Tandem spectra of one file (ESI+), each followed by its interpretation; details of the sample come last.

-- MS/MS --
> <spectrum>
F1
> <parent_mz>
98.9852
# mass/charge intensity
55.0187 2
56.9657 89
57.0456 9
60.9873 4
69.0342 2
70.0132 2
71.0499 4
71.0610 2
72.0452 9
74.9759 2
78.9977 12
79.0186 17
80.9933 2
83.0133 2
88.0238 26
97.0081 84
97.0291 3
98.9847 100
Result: No formula scored well. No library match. tR 102 s.

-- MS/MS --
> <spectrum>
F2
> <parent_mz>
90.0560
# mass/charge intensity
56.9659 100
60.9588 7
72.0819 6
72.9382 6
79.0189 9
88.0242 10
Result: Best ion formula, uncertain: C3H8NO2+. Much of the strong signal is not assigned to this ion. tR 102 s.

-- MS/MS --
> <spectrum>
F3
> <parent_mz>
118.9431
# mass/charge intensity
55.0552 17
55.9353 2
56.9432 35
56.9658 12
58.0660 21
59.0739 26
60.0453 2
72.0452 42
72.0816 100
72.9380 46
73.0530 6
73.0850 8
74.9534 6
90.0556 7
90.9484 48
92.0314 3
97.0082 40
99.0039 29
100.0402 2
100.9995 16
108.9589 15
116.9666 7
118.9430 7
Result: Reads as iron adduct ion (FeCH3O3+). Estimated probability 0.97. tR 101 s.

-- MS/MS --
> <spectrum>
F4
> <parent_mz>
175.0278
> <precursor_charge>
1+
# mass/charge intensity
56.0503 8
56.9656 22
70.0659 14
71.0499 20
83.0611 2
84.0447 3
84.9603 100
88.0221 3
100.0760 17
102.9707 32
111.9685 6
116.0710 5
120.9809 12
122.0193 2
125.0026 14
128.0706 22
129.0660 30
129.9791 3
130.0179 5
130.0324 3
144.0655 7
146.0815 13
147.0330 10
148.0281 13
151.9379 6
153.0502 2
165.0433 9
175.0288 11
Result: Low-mass fragments fit 70.0659 C4H8N+, 56.0503 C3H6N+. No formula scored well. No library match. tR 100 s.

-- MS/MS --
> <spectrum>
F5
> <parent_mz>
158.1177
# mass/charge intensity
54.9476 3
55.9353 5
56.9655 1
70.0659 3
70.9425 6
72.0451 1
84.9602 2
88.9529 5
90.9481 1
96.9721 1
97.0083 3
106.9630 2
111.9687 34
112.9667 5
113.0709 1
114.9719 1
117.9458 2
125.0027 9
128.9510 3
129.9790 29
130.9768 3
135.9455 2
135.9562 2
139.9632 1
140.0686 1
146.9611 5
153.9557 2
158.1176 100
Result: Best ion formula, uncertain: C8H16NO2+. This spectrum alone may not be enough to confirm it. tR 108 s.

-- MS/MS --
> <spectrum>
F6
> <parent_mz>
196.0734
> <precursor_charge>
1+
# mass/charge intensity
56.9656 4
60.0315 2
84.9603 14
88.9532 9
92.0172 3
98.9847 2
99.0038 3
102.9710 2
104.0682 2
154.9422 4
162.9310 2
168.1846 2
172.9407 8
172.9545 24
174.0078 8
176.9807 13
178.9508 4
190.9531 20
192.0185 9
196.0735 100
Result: Reads as calcium adduct ion (CaC4H16N2O4+). Estimated probability 0.53. tR 100 s.

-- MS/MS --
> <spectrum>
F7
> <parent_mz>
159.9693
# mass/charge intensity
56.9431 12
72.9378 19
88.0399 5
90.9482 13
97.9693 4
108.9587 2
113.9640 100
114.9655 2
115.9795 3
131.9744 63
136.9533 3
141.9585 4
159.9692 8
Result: Reads as inorganic or metal-containing ion. Estimated probability 0.80. tR 105 s.

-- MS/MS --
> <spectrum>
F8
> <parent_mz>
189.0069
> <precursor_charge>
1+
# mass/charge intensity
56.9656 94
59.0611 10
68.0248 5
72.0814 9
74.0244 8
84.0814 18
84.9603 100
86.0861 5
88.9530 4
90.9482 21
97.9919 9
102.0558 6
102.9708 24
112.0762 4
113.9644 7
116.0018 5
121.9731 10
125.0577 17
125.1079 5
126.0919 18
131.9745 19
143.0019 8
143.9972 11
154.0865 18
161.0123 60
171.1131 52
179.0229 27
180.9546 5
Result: Neutral losses: CO to 161.0123, C5H8O4 to 56.9656. Low-mass fragments fit 74.0244 C2H4NO2+. No formula scored well. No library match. tR 105 s.

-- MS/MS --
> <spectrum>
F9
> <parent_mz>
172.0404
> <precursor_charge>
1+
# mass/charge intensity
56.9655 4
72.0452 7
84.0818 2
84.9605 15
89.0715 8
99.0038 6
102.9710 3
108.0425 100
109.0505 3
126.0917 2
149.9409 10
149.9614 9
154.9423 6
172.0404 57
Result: Likely formula C5H11NO2S ([M+Na]+, ion C5H11NNaO2S+). Estimated probability 0.71. tR 107 s.
Assigned peaks: m/z 172.0404 C5H11NNaO2S+ (precursor) | m/z 108.0425 C4H7NNaO+ | m/z 72.0452 C3H6NO+

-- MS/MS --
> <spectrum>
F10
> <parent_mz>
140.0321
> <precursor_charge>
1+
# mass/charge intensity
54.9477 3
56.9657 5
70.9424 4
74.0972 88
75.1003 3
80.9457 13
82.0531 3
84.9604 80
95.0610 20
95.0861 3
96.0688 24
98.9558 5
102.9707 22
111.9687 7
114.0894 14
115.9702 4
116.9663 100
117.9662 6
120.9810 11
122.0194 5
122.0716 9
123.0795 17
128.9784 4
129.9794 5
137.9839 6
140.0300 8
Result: No formula scored well. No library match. tR 102 s.

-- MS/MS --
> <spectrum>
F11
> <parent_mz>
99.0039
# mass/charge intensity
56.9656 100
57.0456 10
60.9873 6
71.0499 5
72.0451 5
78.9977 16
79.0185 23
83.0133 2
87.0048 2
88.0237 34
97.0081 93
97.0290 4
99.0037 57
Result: Neutral losses: HF to 78.9977. No formula scored well. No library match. tR 105 s.

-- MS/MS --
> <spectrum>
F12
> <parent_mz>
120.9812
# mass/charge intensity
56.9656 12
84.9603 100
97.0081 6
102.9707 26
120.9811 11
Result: Reads as inorganic or metal-containing ion. Estimated probability 0.80. tR 105 s.

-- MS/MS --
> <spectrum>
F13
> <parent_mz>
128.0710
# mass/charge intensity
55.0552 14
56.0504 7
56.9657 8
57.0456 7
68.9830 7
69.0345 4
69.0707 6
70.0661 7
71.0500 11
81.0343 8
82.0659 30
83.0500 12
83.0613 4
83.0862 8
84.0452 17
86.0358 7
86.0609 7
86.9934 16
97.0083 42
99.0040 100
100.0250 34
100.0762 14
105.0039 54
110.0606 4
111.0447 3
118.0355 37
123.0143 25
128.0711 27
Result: Ion formula C6H10NO2+; adduct and structure open. Another ion of the same compound would help confirm this. Much of the strong signal is not assigned to this ion. tR 104 s.

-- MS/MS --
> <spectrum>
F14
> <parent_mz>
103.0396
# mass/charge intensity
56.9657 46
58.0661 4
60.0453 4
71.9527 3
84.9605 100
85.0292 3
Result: Likely formula C4H6O3 ([M+H]+, ion C4H7O3+). Much of the strong signal is not assigned to this ion. tR 104 s.

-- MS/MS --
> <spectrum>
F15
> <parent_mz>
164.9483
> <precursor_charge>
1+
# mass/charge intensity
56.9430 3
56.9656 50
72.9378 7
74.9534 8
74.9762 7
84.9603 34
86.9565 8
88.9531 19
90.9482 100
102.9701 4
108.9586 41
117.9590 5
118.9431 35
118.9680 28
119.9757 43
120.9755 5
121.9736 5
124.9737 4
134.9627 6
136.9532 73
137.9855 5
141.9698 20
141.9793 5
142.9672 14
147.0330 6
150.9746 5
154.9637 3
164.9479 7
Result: Reads as inorganic or metal-containing ion. Estimated probability 0.80. tR 100 s.

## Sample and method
Sample origin: Equus caballus
This injection: material: blood plasma; method: dd-MS2 acquisition; health: equine metabolic syndrome (EMS treated group)
Project: Metabolomics Workbench ST000244 - GNPS - Metabolomic Diagnosis in Horse
MassIVE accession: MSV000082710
